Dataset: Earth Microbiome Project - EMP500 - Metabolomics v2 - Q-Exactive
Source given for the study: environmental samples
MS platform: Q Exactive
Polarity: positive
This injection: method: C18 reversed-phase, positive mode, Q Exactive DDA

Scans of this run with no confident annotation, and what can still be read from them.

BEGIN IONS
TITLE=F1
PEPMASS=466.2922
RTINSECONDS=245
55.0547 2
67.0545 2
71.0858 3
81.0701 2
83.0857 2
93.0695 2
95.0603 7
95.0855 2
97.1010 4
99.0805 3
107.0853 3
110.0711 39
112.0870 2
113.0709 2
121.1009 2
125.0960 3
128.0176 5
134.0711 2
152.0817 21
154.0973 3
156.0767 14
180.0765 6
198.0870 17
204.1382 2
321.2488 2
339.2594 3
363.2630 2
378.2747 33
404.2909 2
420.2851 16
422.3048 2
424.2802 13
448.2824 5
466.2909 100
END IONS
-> Losses from the precursor: H2O to 448.2824. Low-mass fragments fit 156.0767 C6H10N3O2+, 154.0973 C7H12N3O+, 152.0817 C7H10N3O+, 125.0960 C8H13O+, 113.0709 C5H9N2O+, 112.0870 C5H10N3+, 110.0711 C5H8N3+, 107.0853 C8H11+, 99.0805 C6H11O+, 97.1010 C7H13+, 95.0603 C5H7N2+, 83.0857 C6H11+, 81.0701 C6H9+, 71.0858 C5H11+, 55.0547 C4H7+. Possible markers: 110.0711 (histidine immonium). Formula candidates: C24H40N3O6+ (86% of fragment height). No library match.

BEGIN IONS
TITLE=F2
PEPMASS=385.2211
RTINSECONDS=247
55.0547 12 C4H7+
67.0545 8 C5H7+
69.0338 4 C4H5O+
79.0543 23 C6H7+
81.0700 38 C6H9+
83.0856 11 C6H11+
95.0854 41 C7H11+
97.1011 26 C7H13+
105.0697 13 C8H9+
107.0854 13 C8H11+
123.0803 100 C8H11O+
125.0960 28 C8H13O+
141.0908 28 C8H13O2+
143.1067 7 C8H15O2+
151.0753 20 C9H11O2+
169.0856 12 C9H13O3+
187.0963 29 C9H15O4+
199.1324 8 C11H19O3+
385.2205 24 C20H33O7+ (precursor)
END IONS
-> Ion formula probably C20H33O7+. Another ion of the same compound would help confirm this. (p = 0.64)

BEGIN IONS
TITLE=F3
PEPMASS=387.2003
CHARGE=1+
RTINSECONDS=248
55.0547 24 C4H7+
67.0546 7 C5H7+
69.0336 5 C4H5O+
69.0701 39 C5H9+
79.0543 14 C6H7+
81.0700 7 C6H9+
83.0856 100 C6H11+
93.0698 6 C7H9+
95.0854 7 C7H11+
97.0648 18 C6H9O+
97.1011 41 C7H13+
107.0854 12 C8H11+
111.0804 50 C7H11O+
115.0752 7 C6H11O2+
123.0807 4 C8H11O+
125.0596 9 C7H9O2+
125.0960 44 C8H13O+
129.0909 10 C7H13O2+
135.0805 5 C9H11O+
139.0751 8 C8H11O2+
143.0702 61 C7H11O3+
157.0858 17 C8H13O3+
161.0811 13 C7H13O4+
171.1014 6 C9H15O3+
175.0964 57 C8H15O4+
189.1118 27 C9H17O4+
191.0699 4 C11H11O3+
199.0966 5 C10H15O4+
213.1119 18 C11H17O4+
227.1276 14 C12H19O4+
369.1934 4
387.2021 41 C19H31O8+ (precursor)
END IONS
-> Ion formula probably C19H31O8+. (p = 0.88)

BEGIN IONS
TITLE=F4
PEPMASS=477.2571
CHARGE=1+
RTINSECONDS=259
73.0285 8 C3H5O2+
85.0284 6 C4H5O2+
85.0649 7 C5H9O+
93.0697 6 C7H9+
95.0493 7 C6H7O+
99.0438 10 C5H7O2+
107.0854 10 C8H11+
109.0649 7 C7H9O+
109.1011 6 C8H13+
121.1011 6
123.0802 6 C8H11O+
125.0962 15 C8H13O+
126.0215 7
145.1012 6 C11H13+
146.0599 7 C9H8NO+
147.0551 8 C8H7N2O+
149.0961 9 C10H13O+
158.0596 8 C10H8NO+
163.1115 8 C11H15O+
165.0909 6 C10H13O2+
184.0752 7 C12H10NO+
205.1228 6 C13H17O2+
209.1327 7 C16H17+
210.1350 8
212.0704 8 C13H10NO2+
268.1690 9 C18H22NO+
282.1846 9 C19H24NO+
284.2003 14 C19H26NO+
285.1958 38 C18H25N2O+
292.1684 9
309.1969 6 C20H25N2O+
310.1796 26 C20H24NO2+
327.2065 16 C20H27N2O2+
328.1901 11 C20H26NO3+
338.2554 9
345.2168 100 C20H29N2O3+
END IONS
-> Likely formula C25H36N2O7 ([M+H]+, ion C25H37N2O7+). (p = 0.80)

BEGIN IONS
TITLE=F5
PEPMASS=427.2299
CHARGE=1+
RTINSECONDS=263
55.0546 2 C4H7+
59.0494 1 C3H7O+
67.0545 1 C5H7+
79.0543 1 C6H7+
81.0700 1 C6H9+
83.0856 2 C6H11+
97.1010 5 C7H13+
107.0854 3 C8H11+
125.0959 5 C8H13O+
143.1065 1 C8H15O2+
183.0991 3 C8H16NaO3+
189.1118 3 C9H17O4+
211.0938 22 C9H16NaO4+
217.1433 9 C11H21O4+
239.1249 5 C11H20NaO4+
245.1380 2 C12H21O5+
267.1200 10 C12H20NaO5+
427.2293 100 C20H36NaO8+ (precursor)
END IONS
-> Ion formula probably C20H36NaO8+.

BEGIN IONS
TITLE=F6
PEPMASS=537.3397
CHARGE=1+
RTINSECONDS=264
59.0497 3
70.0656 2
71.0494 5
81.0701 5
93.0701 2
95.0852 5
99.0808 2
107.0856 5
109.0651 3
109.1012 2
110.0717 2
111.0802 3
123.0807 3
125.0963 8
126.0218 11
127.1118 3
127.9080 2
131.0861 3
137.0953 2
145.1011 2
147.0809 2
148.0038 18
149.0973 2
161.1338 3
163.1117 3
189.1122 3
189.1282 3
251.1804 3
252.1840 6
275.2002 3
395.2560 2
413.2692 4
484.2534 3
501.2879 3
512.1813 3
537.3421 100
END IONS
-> Low-mass fragments fit 163.1117 C11H15O+, 145.1011 C11H13+, 127.1118 C8H15O+, 125.0963 C8H13O+, 123.0807 C8H11O+, 111.0802 C7H11O+, 110.0717 C5H8N3+, 109.1012 C8H13+, 109.0651 C7H9O+, 107.0856 C8H11+, 99.0808 C6H11O+, 95.0852 C7H11+, 93.0701 C7H9+, 81.0701 C6H9+, 71.0494 C4H7O+, 70.0656 C4H8N+. No formula scored well. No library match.

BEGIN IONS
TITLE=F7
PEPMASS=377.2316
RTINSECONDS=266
69.0338 16 C4H5O+
71.0494 41 C4H7O+
81.0699 18 C6H9+
93.0698 26 C7H9+
95.0856 27 C7H11+
99.0440 60 C5H7O2+
99.0802 18 C6H11O+
105.0699 18 C8H9+
107.0854 36 C8H11+
109.0647 26 C7H9O+
109.1012 25 C8H13+
119.0854 24 C9H11+
121.1011 26
123.0801 22 C8H11O+
125.0959 83 C8H13O+
127.0752 17 C7H11O2+
127.1115 100 C8H15O+
133.1010 24 C10H13+
135.0802 20 C9H11O+
135.1166 16 C10H15+
137.0959 17 C9H13O+
145.1008 20 C11H13+
147.1167 24 C11H15+
149.0958 31 C10H13O+
155.1064 57 C9H15O2+
161.0960 19 C11H13O+
163.1114 27 C11H15O+
165.1274 19 C11H17O+
171.1167 21 C13H15+
189.1265 21 C13H17O+
193.1581 17 C13H21O+
209.1169 29 C12H17O3+
291.1587 16 C17H23O4+ (loss of C5H10O)
359.2268 16
359.2570 22
377.2297 100 C22H33O5+ (precursor)
END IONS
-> Ion formula probably C22H33O5+. (p = 0.84)

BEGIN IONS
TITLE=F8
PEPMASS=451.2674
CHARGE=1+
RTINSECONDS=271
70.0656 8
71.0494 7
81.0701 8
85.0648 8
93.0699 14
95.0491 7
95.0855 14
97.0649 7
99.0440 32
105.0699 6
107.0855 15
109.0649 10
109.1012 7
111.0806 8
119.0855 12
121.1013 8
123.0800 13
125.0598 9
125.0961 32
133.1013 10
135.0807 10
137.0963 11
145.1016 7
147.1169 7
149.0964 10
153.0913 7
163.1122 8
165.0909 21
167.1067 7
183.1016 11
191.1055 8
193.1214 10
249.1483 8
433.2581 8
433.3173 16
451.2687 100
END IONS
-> Losses from the precursor: H2O to 433.2581. Low-mass fragments fit 167.1067 C10H15O2+, 165.0909 C10H13O2+, 153.0913 C9H13O2+, 149.0964 C10H13O+, 147.1169 C11H15+, 145.1016 C11H13+, 137.0963 C9H13O+, 135.0807 C9H11O+, 133.1013 C10H13+, 125.0961 C8H13O+, 125.0598 C7H9O2+, 123.0800 C8H11O+, 119.0855 C9H11+, 111.0806 C7H11O+, 109.1012 C8H13+, 109.0649 C7H9O+, 107.0855 C8H11+, 105.0699 C8H9+, 99.0440 C5H7O2+, 97.0649 C6H9O+, 95.0855 C7H11+, 95.0491 C6H7O+, 93.0699 C7H9+, 85.0648 C5H9O+, 81.0701 C6H9+, 71.0494 C4H7O+, 70.0656 C4H8N+. Possible markers: 70.0656 (proline immonium). No formula scored well. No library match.

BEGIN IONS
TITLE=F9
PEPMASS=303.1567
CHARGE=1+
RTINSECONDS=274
55.0547 3 C4H7+
67.0545 7 C5H7+
71.0494 4 C4H7O+
79.0543 3 C6H7+
81.0701 9 C6H9+
91.0540 5 C7H7+
93.0699 4 C7H9+
95.0492 3 C6H7O+
95.0854 8 C7H11+
105.0696 11 C8H9+
107.0853 8 C8H11+
109.0646 5 C7H9O+
109.1013 7 C8H13+
119.0855 11 C9H11+
121.0649 4 C8H9O+
121.1009 3
123.0440 3 C7H7O2+
123.0807 4 C8H11O+
125.0960 3 C8H13O+
131.0854 4 C10H11+
133.1010 13 C10H13+
135.0801 4 C9H11O+
145.1010 6 C11H13+
147.1165 10 C11H15+
151.0391 7 C8H7O3+
151.0752 4 C9H11O2+
157.1014 4 C12H13+
159.1167 5 C12H15+
161.1324 3 C12H17+
175.1116 4 C12H15O+
187.1116 3 C13H15O+
275.1176 29
285.1483 5
285.1853 4
285.2195 4
303.1564 100 C16H24NaO4+ (precursor)
END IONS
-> Ion formula probably C16H24NaO4+. (p = 0.54)

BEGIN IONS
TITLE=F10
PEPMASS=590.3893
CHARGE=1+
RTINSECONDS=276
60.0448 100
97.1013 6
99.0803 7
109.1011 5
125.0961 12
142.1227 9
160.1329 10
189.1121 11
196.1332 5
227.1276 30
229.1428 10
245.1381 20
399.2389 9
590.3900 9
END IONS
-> Formula candidates: C30H56NO10+ (95% of fragment height). Assuming C30H56NO10+: fragments: 245.1381 C12H21O5+, 229.1428 C12H21O4+, 227.1276 C12H19O4+, 196.1332 C11H18NO2+, 189.1121 C9H17O4+, 160.1329 C8H18NO2+, 125.0961 C8H13O+, 109.1011 C8H13+, 99.0803 C6H11O+, 97.1013 C7H13+. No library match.

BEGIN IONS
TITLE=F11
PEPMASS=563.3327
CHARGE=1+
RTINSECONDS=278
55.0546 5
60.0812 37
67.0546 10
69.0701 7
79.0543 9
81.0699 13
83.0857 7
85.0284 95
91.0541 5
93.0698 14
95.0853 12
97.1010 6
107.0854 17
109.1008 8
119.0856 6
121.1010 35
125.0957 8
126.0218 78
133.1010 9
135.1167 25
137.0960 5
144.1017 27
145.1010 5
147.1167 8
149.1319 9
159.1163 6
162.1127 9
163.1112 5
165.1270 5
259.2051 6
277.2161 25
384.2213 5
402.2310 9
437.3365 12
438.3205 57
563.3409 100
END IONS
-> Low-mass fragments fit 165.1270 C11H17O+, 162.1127 C7H16NO3+, 159.1163 C12H15+, 149.1319 C11H17+, 147.1167 C11H15+, 144.1017 C7H14NO2+, 135.1167 C10H15+, 133.1010 C10H13+, 125.0957 C8H13O+, 119.0856 C9H11+, 109.1008 C8H13+, 107.0854 C8H11+, 97.1010 C7H13+, 95.0853 C7H11+, 93.0698 C7H9+, 91.0541 C7H7+, 85.0284 C4H5O2+, 83.0857 C6H11+, 81.0699 C6H9+, 79.0543 C6H7+, 69.0701 C5H9+, 67.0546 C5H7+, 60.0812 C3H10N+, 55.0546 C4H7+. Possible markers: 85.0284 (the acylcarnitine marker). No formula scored well. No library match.

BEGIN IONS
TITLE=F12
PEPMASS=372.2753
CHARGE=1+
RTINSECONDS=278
67.0544 4 C5H7+
81.0699 10 C6H9+
83.0855 4 C6H11+
95.0854 9 C7H11+
109.1011 10 C8H13+
137.1322 7 C10H17+
154.1586 10 C10H20N+
155.1428 9 C10H19O+
166.1227 6 C10H16NO+
184.1329 43 C10H18NO2+
200.1642 100 C11H22NO2+
212.1278 16 C11H18NO3+
230.1385 87 C11H20NO4+
372.2754 12 C20H38NO5+ (precursor)
END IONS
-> Ion formula probably C20H38NO5+. (p = 0.63)

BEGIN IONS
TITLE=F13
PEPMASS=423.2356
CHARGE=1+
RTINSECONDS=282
55.0546 7 C4H7+
70.0654 6
71.0494 12 C4H7O+
81.0697 10 C6H9+
83.0493 7 C5H7O+
85.0648 6 C5H9O+
91.0542 6 C7H7+
93.0696 10 C7H9+
95.0487 7 C6H7O+
95.0853 11 C7H11+
97.0647 6 C6H9O+
97.1008 6 C7H13+
99.0439 15 C5H7O2+
105.0696 7 C8H9+
107.0852 11 C8H11+
109.0644 11 C7H9O+
109.1011 11 C8H13+
111.0799 9 C7H11O+
119.0854 6 C9H11+
121.1004 8
123.0802 9 C8H11O+
125.0959 17 C8H13O+
127.0750 8 C7H11O2+
127.1112 7 C8H15O+
133.1007 11 C10H13+
135.0802 6 C9H11O+
149.0962 8 C10H13O+
153.0905 12 C9H13O2+
155.1059 6 C9H15O2+
163.1111 7 C11H15O+
193.1213 6 C12H17O2+
207.0985 8 C10H16NaO3+
211.0939 24 C9H16NaO4+
235.1302 67 C12H20NaO3+
405.2249 6 C21H34NaO6+ (loss of H2O)
423.2339 100 C21H36NaO7+ (precursor)
END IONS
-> Likely formula C21H36O7 ([M+Na]+, ion C21H36NaO7+). (p = 0.90)

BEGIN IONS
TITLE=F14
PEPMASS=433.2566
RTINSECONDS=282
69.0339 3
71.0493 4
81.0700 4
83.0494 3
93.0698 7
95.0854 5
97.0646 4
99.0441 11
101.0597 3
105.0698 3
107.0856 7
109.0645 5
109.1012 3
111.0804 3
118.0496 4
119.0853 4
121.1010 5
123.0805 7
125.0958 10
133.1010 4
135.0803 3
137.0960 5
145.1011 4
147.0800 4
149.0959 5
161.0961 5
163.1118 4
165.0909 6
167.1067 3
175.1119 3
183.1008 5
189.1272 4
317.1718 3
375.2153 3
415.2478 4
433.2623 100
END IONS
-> Low-mass fragments fit 167.1067 C10H15O2+, 165.0909 C10H13O2+, 163.1118 C11H15O+, 149.0959 C10H13O+, 145.1011 C11H13+, 137.0960 C9H13O+, 135.0803 C9H11O+, 133.1010 C10H13+, 125.0958 C8H13O+, 123.0805 C8H11O+, 119.0853 C9H11+, 118.0496 C4H8NO3+, 111.0804 C7H11O+, 109.1012 C8H13+, 109.0645 C7H9O+, 107.0856 C8H11+, 105.0698 C8H9+, 101.0597 C5H9O2+, 99.0441 C5H7O2+, 97.0646 C6H9O+, 95.0854 C7H11+, 93.0698 C7H9+, 83.0494 C5H7O+, 81.0700 C6H9+, 71.0493 C4H7O+, 69.0339 C4H5O+. Formula candidates: C23H38NaO6+ (100% of fragment height). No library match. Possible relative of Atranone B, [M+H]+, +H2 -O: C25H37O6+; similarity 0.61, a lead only.

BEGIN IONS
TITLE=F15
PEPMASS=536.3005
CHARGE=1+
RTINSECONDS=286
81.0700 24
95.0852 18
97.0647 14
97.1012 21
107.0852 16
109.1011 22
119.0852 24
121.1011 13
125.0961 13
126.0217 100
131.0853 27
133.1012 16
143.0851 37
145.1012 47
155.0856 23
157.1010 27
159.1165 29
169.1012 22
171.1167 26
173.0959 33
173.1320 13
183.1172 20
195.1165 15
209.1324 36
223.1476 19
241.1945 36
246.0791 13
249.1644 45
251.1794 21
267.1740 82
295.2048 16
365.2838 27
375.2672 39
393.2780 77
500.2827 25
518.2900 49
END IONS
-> Losses from the precursor: H2O to 518.2900. Low-mass fragments fit 173.1320 C13H17+, 171.1167 C13H15+, 169.1012 C13H13+, 159.1165 C12H15+, 157.1010 C12H13+, 155.0856 C12H11+, 145.1012 C11H13+, 143.0851 C11H11+, 133.1012 C10H13+, 131.0853 C10H11+, 125.0961 C8H13O+, 119.0852 C9H11+, 109.1011 C8H13+, 107.0852 C8H11+, 97.1012 C7H13+, 97.0647 C6H9O+, 95.0852 C7H11+, 81.0700 C6H9+. No formula scored well. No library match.
